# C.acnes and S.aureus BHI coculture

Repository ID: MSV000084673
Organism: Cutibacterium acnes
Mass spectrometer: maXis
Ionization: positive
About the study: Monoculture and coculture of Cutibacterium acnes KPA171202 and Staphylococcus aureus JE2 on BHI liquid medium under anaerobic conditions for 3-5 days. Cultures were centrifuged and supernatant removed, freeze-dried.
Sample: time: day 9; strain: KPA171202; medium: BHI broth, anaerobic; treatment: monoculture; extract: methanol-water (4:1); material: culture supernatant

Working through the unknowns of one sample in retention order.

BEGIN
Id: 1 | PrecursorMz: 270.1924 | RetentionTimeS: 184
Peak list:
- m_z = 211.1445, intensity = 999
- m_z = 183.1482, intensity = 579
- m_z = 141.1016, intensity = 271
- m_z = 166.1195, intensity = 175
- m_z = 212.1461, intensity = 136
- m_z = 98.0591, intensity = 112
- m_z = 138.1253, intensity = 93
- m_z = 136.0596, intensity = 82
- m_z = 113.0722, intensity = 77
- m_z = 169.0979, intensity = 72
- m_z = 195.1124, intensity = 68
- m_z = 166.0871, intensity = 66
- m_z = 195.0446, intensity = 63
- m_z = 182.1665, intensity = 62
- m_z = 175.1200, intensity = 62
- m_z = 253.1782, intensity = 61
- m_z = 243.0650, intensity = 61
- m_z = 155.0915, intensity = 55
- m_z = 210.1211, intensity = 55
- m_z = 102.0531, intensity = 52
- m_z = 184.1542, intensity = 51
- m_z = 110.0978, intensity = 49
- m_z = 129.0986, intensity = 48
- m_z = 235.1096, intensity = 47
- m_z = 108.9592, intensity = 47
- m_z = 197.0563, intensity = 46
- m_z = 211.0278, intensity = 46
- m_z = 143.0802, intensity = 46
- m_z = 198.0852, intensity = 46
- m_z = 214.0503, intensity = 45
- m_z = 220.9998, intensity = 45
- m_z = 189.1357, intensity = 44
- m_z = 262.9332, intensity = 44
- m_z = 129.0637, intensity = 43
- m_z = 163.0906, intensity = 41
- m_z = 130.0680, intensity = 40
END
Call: Tentative composition C12H24N5O2+. Estimated probability 0.65.
Structure candidates for C12H23N5O2 [M+H]+, most likely first: cyclo(L-Leu-Arg), CC(C)CC1NC(=O)C(CCCNC(=N)N)NC1=O: 38%; CCC(C)C1NC(=O)C(CCCNC(=N)N)NC1=O (in silico): 4%; NC(N)=NCCCC1C(=O)NC(CO)CN1C1CC1: 3%; not listed: 55%
Annotated peaks: 98.0591: C5H8NO+; 141.1016: C7H13N2O+; 143.0802: C6H11N2O2+; 155.0915: C6H11N4O+; 166.1195: C8H14N4+•; 183.1482: C10H19N2O+; 195.1124: C10H15N2O2+

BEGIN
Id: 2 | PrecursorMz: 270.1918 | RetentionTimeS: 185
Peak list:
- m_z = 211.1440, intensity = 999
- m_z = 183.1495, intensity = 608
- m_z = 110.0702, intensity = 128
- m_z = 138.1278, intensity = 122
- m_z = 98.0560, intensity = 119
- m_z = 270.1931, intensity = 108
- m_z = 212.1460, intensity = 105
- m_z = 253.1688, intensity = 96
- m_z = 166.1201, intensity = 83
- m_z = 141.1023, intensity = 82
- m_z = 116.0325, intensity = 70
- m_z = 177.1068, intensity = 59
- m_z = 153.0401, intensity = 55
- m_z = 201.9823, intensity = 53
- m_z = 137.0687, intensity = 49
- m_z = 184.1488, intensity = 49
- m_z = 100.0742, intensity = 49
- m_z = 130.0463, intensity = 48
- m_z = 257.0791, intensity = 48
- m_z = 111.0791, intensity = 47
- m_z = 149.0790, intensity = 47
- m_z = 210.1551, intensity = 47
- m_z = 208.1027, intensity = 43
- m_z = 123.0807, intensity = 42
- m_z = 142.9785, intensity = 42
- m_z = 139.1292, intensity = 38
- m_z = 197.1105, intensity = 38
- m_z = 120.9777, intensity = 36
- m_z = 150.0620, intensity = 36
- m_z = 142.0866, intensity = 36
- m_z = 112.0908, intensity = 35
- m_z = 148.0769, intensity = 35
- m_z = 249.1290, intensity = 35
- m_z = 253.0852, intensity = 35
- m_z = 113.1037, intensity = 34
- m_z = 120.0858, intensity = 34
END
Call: Tentative composition C12H24N5O2+. This scan alone may not settle the call.

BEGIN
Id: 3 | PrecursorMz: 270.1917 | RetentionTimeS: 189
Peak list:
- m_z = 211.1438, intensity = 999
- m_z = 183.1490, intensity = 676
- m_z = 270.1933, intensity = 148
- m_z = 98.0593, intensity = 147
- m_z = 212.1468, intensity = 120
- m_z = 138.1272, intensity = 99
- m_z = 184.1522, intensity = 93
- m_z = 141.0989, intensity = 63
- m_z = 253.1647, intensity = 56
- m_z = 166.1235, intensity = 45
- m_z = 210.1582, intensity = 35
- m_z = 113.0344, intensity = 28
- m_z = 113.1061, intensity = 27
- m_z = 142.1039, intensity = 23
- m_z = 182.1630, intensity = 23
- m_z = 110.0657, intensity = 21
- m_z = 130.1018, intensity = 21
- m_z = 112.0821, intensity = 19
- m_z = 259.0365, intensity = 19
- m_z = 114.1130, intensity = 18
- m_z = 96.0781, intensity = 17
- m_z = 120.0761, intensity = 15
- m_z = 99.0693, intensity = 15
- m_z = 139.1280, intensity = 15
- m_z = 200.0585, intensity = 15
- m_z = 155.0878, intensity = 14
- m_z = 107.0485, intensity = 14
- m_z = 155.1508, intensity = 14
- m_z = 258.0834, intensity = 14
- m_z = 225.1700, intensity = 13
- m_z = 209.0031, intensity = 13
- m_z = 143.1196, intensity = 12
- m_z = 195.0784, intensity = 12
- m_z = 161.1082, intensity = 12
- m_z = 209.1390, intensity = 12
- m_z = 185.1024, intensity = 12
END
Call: Composition C12H24N5O2+; not identified further. This scan alone may not settle the call.
